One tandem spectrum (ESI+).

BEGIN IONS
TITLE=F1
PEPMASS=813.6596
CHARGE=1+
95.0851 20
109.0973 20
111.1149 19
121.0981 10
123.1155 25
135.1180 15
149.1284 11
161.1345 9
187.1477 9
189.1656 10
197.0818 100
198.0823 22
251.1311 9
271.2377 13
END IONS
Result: Small ions: 95.0851 C7H11+. It comes off at 521 s.

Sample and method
Species: Canis lupus familiaris
Method: LC-QTOF CSH column, positive mode, MS/MS
Material: colon contents (pooled)
Data set: Metabolomics Workbench ST000328 - GNPS - Primary metabolites at different points along dog gastrointestinal tract (CSH chromatography)
MassIVE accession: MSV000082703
